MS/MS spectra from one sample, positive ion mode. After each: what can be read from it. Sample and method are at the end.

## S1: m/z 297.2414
280.2346;9
279.2312;34 <C18H31O2+ loss of H2O>
261.2209;11 <C18H29O+ loss of 2 H2O>
257.2663;22
256.2632;100
173.1347;6
153.1295;6
137.1326;11 <C10H17+>
135.1171;18 <C10H15+>
125.0963;14 <C8H13O+>
123.1183;13
121.1012;12 <C9H13+>
111.1180;7
109.1012;28 <C8H13+>
107.0855;16 <C8H11+>
97.1012;27 <C7H13+>
97.0657;6 <C6H9O+>
95.0855;46 <C7H11+>
93.0699;14 <C7H9+>
85.1013;8 <C6H13+>
83.0856;22 <C6H11+>
81.0700;52 <C6H9+>
79.0544;7 <C6H7+>
71.0858;14 <C5H11+>
69.0702;25 <C5H9+>
67.0545;32 <C5H7+>
57.0703;17 <C4H9+>
55.0547;13 <C4H7+>
-> The ion is C18H33O3+. Observed at 5.8 min.

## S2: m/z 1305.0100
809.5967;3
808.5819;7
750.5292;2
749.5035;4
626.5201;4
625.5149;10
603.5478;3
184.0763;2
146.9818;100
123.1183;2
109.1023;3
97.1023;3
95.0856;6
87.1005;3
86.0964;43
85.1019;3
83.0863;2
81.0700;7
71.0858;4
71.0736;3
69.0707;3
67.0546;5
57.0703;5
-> By mass alone: 95.0856 C7H11+, 86.0964 C5H12N+, 81.0700 C6H9+. Observed at 5.9 min.

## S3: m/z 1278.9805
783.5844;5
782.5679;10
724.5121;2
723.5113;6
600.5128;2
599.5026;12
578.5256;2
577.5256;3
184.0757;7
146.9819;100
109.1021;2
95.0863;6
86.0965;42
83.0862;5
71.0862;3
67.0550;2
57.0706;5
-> By mass alone: 95.0863 C7H11+, 86.0965 C5H12N+, 83.0862 C6H11+, 57.0706 C4H9+. Observed at 5.9 min.

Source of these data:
Species: Homo sapiens
Instrument: Q Exactive
Study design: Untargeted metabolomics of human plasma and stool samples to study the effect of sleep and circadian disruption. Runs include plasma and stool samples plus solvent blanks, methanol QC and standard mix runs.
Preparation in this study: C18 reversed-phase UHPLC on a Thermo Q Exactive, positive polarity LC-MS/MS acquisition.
Material: blood plasma
Method: C18 RP-UHPLC, positive mode, Q Exactive
Dataset: ONR HumanStudy
Accession: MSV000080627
